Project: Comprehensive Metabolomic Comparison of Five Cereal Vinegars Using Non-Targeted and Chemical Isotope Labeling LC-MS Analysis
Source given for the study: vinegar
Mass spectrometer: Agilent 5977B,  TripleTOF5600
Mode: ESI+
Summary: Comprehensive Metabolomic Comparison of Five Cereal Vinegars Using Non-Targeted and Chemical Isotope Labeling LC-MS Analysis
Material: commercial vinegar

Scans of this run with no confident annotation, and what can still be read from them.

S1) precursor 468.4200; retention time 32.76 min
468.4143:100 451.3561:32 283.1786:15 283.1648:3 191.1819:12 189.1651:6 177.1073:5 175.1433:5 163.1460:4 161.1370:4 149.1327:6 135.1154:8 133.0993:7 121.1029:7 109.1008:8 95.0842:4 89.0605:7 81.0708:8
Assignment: Low-mass fragments fit 149.1327 C11H17+, 109.1008 C8H13+, 89.0605 C4H9O2+, 81.0708 C6H9+.

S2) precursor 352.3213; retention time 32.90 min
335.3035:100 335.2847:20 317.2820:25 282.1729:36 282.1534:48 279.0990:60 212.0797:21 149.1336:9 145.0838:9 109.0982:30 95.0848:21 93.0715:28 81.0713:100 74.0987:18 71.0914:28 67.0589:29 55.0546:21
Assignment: Ion formula probably C22H42NO2+.

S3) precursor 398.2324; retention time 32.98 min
398.2339:90[C24H32NO4+ (precursor)] 369.1743:3 296.1352:7 296.1214:13 285.0910:5 269.0922:3 268.1000:15 267.0830:5 266.0813:12 266.0670:7 252.0668:14 250.0855:7 240.1016:30[C15H14NO2+] 224.0748:7 196.0494:3 164.0785:3 149.0230:100[C8H5O3+] 121.0290:7[C7H5O2+]
Assignment: Likely Diethylamino hydroxybenzoyl hexyl benzoate, CCCCCCOC(=O)c1ccccc1C(=O)c1ccc(N(CC)CC)cc1O or a close isomer (C24H31NO4, [M+H]+). (p = 0.77).
Ranked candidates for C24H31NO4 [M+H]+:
Diethylamino hydroxybenzoyl hexyl benzoate, CCCCCCOC(=O)c1ccccc1C(=O)c1ccc(N(CC)CC)cc1O, p=0.43
hexyl 2-[3-(diethylamino)-2-hydroxybenzoyl]benzoate, CCCCCCOC(=O)c1ccccc1C(=O)c1cccc(N(CC)CC)c1O, p=0.03
none of these, p=0.54

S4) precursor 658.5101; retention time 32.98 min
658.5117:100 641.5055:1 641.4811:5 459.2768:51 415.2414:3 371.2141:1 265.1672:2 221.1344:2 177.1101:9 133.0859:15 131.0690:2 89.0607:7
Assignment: Ion C33H72NO11+, likely [M+NH4]+ of C33H68O11; structure open.

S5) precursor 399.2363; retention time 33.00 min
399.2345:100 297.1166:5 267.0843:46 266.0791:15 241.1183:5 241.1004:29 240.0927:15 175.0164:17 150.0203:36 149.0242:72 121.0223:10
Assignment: Ion formula probably C24H32NO4+. The selected precursor is its M+1 isotope peak.

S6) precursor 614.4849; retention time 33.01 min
614.4803:100[C31H68NO10+ (precursor)] 612.5110:3 597.4681:6 597.4445:9 415.2555:84[C18H39O10+] 397.2670:2 371.2292:4[C16H35O9+] 357.0571:3 309.1989:3 283.1792:3 265.1623:6 221.1403:4 177.1138:13 133.0842:20 89.0602:13[C4H9O2+]
Assignment: Ion C31H68NO10+, likely [M+NH4]+ of C31H64O10; structure open. (p = 0.83).
Ranked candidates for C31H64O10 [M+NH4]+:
CCCCCCCCCCCCCOCCOCCOCCOCCOCCOCCOCCOCCOCCO, p=0.05
CCCCCCCC(CCCCC)OCCOCCOCCOCCOCCOCCOCCOCCOCCO, p=0.05
CCCCCCCCCCCC(C)OCCOCCOCCOCCOCCOCCOCCOCCOCCO (in silico), p=0.03
none of these, p=0.87

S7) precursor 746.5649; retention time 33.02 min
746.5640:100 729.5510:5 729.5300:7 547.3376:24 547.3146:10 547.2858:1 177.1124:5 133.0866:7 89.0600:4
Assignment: Low-mass fragments fit 133.0866 C6H13O3+, 89.0600 C4H9O2+.

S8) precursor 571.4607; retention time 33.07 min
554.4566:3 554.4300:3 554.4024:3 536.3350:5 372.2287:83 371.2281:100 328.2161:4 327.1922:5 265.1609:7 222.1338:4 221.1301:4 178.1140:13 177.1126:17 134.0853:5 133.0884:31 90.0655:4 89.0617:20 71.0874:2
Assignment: Ion formula probably C29H64NO9+. The selected precursor is its M+1 isotope peak. (p = 0.89)

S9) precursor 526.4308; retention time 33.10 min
509.4222:12 509.4051:9[C27H57O8+ (NH3 lost)] 327.2028:100[C14H31O8+] 283.1751:8[C12H27O7+] 265.1598:4 221.1314:7 177.1109:8 133.0854:22 89.0590:18 57.0766:3
Assignment: Ion C27H60NO8+, likely [M+NH4]+ of C27H56O8; structure open. Class: Organooxygen compounds. (p = 0.90)

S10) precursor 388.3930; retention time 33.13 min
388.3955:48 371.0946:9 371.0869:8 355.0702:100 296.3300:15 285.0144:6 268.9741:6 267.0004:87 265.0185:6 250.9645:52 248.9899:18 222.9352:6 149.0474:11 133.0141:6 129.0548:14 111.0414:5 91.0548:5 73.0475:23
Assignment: Ion formula probably C27H50N+. Some main peaks are unassigned, so the spectrum may be mixed.

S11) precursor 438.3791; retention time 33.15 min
438.3829:4[C23H52NO6+ (precursor)] 421.3513:4[C23H49O6+ (NH3 lost)] 239.1492:100[C10H23O6+] 195.1239:5[C8H19O5+] 177.1070:13 151.0977:4[C6H15O4+] 133.0850:31 89.0598:23
Assignment: Ion C23H52NO6+, likely [M+NH4]+ of C23H48O6; structure open. Class: Organooxygen compounds. (p = 0.87).
Ranked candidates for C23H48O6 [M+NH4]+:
2-[2-[2-[2-(2-tridecoxyethoxy)ethoxy]ethoxy]ethoxy]ethanol, CCCCCCCCCCCCCOCCOCCOCCOCCOCCO, p=0.20
CCCCCCCCCCCC(C)OCCOCCOCCOCCOCCO (in silico), p=0.11
none of these, p=0.69

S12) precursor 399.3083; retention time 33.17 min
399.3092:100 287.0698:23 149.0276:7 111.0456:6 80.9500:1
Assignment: The ion is C21H44NaO5+. Another ion of the same compound would help confirm this.

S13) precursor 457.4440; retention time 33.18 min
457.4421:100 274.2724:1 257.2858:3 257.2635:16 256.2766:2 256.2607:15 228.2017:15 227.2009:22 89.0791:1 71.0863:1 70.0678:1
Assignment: Ion formula probably C28H58NO3+. The selected precursor is its M+1 isotope peak.

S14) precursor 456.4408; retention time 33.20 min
456.4423:100[C28H58NO3+ (precursor)] 274.2728:3[C16H36NO2+] 256.2633:41[C16H34NO+] 228.2259:1 227.2006:35[C14H27O2+] 102.0916:1 88.0773:1 70.0674:1 57.0735:1
Assignment: Ion formula probably C28H58NO3+. (p = 0.83)

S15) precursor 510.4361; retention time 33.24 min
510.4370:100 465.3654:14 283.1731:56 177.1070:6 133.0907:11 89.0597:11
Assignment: Ion formula probably C27H60NO7+. This spectrum alone may not be enough to confirm it.

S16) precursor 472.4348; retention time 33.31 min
472.4345:54[C28H58NO4+ (precursor)] 255.2326:16[C16H31O2+] 227.1998:100[C14H27O2+] 199.1711:2
Assignment: [M+NH4]+ of C28H54O4; a weak lead is 2-dodecanoyloxyethyl tetradecanoate, CCCCCCCCCCCCCC(=O)OCCOC(=O)CCCCCCCCCCC or something close to it. Class: Fatty Acyls. (p = 0.53).
Ranked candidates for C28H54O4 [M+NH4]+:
2-dodecanoyloxyethyl tetradecanoate, CCCCCCCCCCCCCC(=O)OCCOC(=O)CCCCCCCCCCC, p=0.53
none of these, p=0.47

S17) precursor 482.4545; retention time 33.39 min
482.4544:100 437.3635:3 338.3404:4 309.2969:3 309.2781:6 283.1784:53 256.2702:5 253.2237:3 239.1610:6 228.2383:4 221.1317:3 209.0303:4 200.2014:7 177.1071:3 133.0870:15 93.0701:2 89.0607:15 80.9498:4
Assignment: Low-mass fragments fit 133.0870 C6H13O3+, 89.0607 C4H9O2+.

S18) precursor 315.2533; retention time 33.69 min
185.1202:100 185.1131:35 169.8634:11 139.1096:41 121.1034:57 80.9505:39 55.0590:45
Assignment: Ion formula probably C18H35O4+. Some main peaks are unassigned, so the spectrum may be mixed.

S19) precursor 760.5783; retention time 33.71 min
760.5746:100[C38H82NO13+ (precursor)] 547.3340:15[C24H51O13+] 547.3114:12 505.0983:5 459.2910:3 343.0025:5 281.0472:3 265.1582:2[C19H21O+] 221.1455:2 221.0899:2 207.0391:2 177.1035:2 133.0854:10[C6H13O3+] 89.0597:5[C4H9O2+] 73.0489:1
Assignment: Ion formula probably C38H82NO13+. This spectrum alone may not be enough to confirm it. (p = 0.66).
Ranked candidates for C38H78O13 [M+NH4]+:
CCCCCCCCCCCCCCOCCOCCOCCOCCOCCOCCOCCOCCOCCOCCOCCOCCO, p=0.23
none of these, p=0.77

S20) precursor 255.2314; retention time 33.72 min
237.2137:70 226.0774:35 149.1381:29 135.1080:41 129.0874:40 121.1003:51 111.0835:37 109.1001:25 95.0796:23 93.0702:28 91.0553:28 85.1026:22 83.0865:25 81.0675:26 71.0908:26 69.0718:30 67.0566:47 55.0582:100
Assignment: Ion C16H31O2+, likely [M+H]+ of C16H30O2; structure open. Some main peaks are unassigned, so the spectrum may be mixed.

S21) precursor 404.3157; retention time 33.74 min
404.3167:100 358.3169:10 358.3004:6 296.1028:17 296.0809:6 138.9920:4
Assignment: Ion formula probably C25H42NO3+.

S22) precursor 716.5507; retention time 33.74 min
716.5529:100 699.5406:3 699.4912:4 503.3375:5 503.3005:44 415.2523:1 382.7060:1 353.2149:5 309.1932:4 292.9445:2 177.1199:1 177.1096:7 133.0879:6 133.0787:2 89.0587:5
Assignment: Ion formula probably C36H78NO12+. This spectrum alone may not be enough to confirm it.

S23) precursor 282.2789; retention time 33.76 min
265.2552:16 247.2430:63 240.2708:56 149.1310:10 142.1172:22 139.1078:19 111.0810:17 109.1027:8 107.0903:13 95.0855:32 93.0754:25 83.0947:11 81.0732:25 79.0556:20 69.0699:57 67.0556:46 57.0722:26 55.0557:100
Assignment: Neutral losses: H2O + NH3 to 247.2430. Low-mass fragments fit 95.0855 C7H11+, 69.0699 C5H9+.

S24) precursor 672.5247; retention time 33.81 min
672.5219:100[C34H74NO11+ (precursor)] 655.5043:6[C34H71O11+ (NH3 lost)] 459.2805:47[C20H43O11+] 371.2222:1 353.2084:1 327.1984:1 265.1583:1 221.1402:3[C10H21O5+] 177.1143:5[C11H15NO+•] 141.1660:1 133.0854:12[C6H13O3+] 131.0713:1 89.0596:11[C4H9O2+] 87.0454:1
Assignment: Ion C34H74NO11+, likely [M+NH4]+ of C34H70O11; structure open. (p = 0.81).
Ranked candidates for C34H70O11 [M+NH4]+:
CCCCCCCCCCCCCCOCCOCCOCCOCCOCCOCCOCCOCCOCCOCCO, p=0.35
CCCCCCCCCCCCC(C)OCCOCCOCCOCCOCCOCCOCCOCCOCCOCCO (in silico), p=0.05
none of these, p=0.60

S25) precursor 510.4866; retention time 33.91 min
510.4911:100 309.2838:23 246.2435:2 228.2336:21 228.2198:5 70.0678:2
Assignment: The ion is C32H64NO3+.
